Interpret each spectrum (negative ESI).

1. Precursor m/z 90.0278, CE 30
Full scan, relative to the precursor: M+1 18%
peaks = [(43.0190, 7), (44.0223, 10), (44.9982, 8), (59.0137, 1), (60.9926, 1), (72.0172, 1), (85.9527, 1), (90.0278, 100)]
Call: Precursor loses H2O to 72.0172, CH2O2 to 44.0223. Ion formula C3H5O3-; adduct and structure open. What was isolated is the M+1 isotope of that ion. RT 145 s.

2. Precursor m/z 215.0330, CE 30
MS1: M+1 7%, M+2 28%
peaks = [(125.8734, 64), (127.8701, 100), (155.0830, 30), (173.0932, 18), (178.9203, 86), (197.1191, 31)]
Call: Likely inorganic or metal-containing ion. RT 146 s.

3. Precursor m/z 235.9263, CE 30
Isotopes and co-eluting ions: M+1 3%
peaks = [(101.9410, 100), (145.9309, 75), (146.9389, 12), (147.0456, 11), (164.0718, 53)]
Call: Likely inorganic or metal-containing ion. RT 146 s.

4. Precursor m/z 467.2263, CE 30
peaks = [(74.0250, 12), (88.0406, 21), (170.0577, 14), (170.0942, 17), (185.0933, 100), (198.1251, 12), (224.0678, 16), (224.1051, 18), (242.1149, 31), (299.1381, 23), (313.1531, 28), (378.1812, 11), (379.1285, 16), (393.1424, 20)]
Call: Small ions: 88.0406 C3H6NO2-, 74.0250 C2H4NO2-. The spectrum may be mixed. RT 142 s.

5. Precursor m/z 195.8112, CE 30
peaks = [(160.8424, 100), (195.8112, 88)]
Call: Likely inorganic or metal-containing ion. RT 142 s.

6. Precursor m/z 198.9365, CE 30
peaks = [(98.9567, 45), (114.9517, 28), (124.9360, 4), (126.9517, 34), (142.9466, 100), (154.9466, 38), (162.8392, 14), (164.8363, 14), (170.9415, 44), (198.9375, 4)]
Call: Likely inorganic or metal-containing ion. RT 145 s.

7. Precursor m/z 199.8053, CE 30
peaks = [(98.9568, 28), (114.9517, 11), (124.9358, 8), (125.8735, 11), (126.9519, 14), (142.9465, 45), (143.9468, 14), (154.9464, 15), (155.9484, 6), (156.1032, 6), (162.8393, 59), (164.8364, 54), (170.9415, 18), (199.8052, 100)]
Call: Likely inorganic or metal-containing ion. RT 143 s.

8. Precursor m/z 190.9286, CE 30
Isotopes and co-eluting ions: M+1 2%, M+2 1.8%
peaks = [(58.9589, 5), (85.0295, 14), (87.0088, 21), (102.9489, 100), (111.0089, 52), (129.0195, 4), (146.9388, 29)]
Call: Likely inorganic or metal-containing ion. RT 145 s.

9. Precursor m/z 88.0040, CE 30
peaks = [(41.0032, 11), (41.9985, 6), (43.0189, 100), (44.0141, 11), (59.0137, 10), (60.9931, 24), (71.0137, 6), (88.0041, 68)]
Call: Precursor loses HCN to 60.9931, CO2 to 44.0141. Small ions: 41.0032 C2HO-. RT 145 s.

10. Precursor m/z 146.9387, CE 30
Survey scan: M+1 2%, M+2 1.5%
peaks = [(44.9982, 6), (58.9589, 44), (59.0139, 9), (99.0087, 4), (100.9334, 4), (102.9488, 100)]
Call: Probably not a sample metabolite as such: iron adduct ion, FeC2H3O4-. RT 145 s.

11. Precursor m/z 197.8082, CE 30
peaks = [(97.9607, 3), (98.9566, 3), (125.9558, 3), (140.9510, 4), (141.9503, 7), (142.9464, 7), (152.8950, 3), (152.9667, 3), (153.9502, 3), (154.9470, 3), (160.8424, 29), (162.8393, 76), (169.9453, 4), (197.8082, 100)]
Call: Likely inorganic or metal-containing ion. RT 143 s.

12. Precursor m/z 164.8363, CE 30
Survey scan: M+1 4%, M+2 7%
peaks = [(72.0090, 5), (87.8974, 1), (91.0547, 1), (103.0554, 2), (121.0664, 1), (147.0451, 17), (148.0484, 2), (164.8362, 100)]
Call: Unassigned. RT 146 s.

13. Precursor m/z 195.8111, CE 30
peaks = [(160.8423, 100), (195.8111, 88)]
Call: Likely inorganic or metal-containing ion. A better scan would help confirm this. RT 146 s.

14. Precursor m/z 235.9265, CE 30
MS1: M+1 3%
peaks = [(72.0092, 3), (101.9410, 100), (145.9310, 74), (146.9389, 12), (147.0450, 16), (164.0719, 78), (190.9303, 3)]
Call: Likely inorganic or metal-containing ion. RT 142 s.

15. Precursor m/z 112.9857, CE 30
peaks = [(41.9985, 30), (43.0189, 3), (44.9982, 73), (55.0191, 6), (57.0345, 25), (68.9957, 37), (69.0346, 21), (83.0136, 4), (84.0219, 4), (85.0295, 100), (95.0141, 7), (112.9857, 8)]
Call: Precursor loses CO2 to 68.9957. Ion formula C2F3O2-; adduct and structure open. Much of the strong signal is not assigned to this ion. The spectrum may be mixed. RT 146 s.

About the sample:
Organism: Lacticaseibacillus casei
Instrument: Thermo Orbitrap Exploris 120
Dose: 1.5 mM
Method: negative ion mode, reversed phase
Treatment: hydrogen peroxide oxidative stress
Material: bacterial cells
Medium: MRS
Genotype: evolved strain
Time: 2 hours
Title: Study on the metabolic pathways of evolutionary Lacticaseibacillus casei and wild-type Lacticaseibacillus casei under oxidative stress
